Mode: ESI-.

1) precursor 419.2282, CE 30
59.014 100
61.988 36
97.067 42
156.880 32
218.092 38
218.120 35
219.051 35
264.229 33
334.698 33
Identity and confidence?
The ion is C20H35O9-. A better scan would help confirm this. The spectrum may be mixed. Retention time: 4.2 min.

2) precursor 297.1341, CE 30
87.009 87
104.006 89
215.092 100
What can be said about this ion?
Tentative composition C15H21O6-. The spectrum may be mixed. Retention time: 4.2 min.
Annotated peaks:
- m/z 87.009 C3H3O3-
- m/z 215.092 C10H15O5- (loss of C5H6O)

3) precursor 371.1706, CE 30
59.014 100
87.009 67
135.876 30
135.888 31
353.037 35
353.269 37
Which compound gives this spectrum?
Tentative composition C18H27O8-. The spectrum may be mixed. Retention time: 4.2 min.
Annotated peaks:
- m/z 59.014 C2H3O2-
- m/z 87.009 C3H3O3-

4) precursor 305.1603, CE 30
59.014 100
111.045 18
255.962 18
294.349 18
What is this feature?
Tentative composition C14H25O7-. The spectrum may be mixed. Retention time: 4.2 min.
Annotated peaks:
- m/z 59.014 C2H3O2-
- m/z 111.045 C6H7O2-

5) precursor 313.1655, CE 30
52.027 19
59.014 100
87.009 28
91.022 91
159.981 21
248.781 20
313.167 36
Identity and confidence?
Tentative composition C16H25O6-. A better scan would help confirm this. The spectrum may be mixed. Retention time: 4.2 min.

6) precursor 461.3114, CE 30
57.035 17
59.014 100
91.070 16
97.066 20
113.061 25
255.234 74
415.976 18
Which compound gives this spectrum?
Tentative composition C24H45O8-. This ion alone may not settle the call. The spectrum may be mixed. Retention time: 4.2 min.
Annotated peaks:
- m/z 57.035 C3H5O-
- m/z 59.014 C2H3O2-
- m/z 97.066 C6H9O-
- m/z 113.061 C6H9O2-

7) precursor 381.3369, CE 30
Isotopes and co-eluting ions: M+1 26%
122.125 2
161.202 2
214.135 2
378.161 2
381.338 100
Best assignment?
The ion is C24H45O3-. A better scan would help confirm this. Retention time: 4.2 min.

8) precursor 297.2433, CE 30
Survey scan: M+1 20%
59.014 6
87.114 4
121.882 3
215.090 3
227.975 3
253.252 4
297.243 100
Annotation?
The ion is C18H33O3-. Retention time: 4.2 min.

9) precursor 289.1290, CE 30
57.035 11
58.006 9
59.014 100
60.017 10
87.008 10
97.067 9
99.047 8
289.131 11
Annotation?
Tentative composition C13H21O7-. The spectrum may be mixed. Retention time: 4.2 min.
Annotated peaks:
- m/z 57.035 C3H5O-
- m/z 59.014 C2H3O2-
- m/z 87.008 C3H3O3-
- m/z 97.067 C6H9O-
- m/z 289.131 C13H21O7- (precursor)

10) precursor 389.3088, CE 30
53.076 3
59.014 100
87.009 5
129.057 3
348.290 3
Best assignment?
Candidate ion formulas, none certain: C22H45O3S- (score 0.25, explains 69%). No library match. The spectrum may be mixed. Retention time: 4.2 min.

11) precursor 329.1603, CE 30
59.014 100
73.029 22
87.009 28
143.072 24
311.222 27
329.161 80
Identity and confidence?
Tentative composition C16H25O7-. The spectrum may be mixed. Retention time: 4.2 min.
Annotated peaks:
- m/z 59.014 C2H3O2-
- m/z 73.029 C3H5O2-
- m/z 87.009 C3H3O3-
- m/z 143.072 C7H11O3-
- m/z 329.161 C16H25O7- (precursor)

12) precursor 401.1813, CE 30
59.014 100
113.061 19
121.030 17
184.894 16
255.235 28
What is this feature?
Tentative composition C19H29O9-. The spectrum may be mixed. Retention time: 4.2 min.
Annotated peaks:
- m/z 59.014 C2H3O2-
- m/z 113.061 C6H9O2-
- m/z 121.030 C7H5O2-

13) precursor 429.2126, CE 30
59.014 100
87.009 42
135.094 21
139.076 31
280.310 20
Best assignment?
Tentative composition C21H33O9-. A better scan would help confirm this. The spectrum may be mixed. Retention time: 4.2 min.
Annotated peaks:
- m/z 59.014 C2H3O2-
- m/z 87.009 C3H3O3-
- m/z 139.076 C8H11O2-

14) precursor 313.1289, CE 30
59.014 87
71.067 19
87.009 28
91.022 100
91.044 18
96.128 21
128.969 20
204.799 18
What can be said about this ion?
Tentative composition C15H21O7-. A better scan would help confirm this. The spectrum may be mixed. Retention time: 4.2 min.

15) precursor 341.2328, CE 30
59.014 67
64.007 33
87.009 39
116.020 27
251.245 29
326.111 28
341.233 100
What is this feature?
Tentative composition C19H33O5-. The spectrum may be mixed. Retention time: 4.2 min.

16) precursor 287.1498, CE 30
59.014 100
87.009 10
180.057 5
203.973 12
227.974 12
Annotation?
Tentative composition C14H23O6-. The spectrum may be mixed. Retention time: 4.2 min.
Annotated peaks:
- m/z 59.014 C2H3O2-
- m/z 87.009 C3H3O3-

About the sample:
Organism: Caenorhabditis elegans
Acquired on: Thermo Orbitrap ID-X Tribrid
Preparation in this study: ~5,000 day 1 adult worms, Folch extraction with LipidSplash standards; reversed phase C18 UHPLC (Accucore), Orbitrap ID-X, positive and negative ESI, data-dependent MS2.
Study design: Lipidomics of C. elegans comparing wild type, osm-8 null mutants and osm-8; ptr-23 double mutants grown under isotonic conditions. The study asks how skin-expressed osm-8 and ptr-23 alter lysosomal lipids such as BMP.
Sample metadata: material: whole worms (day 1 adults); time: day 1 adult; genotype: osm-8(dr170) ptr-23(dr180) double mutant; method: negative mode lipidomics, C18; medium: NGM plates with OP50, 51 mM NaCl
Title: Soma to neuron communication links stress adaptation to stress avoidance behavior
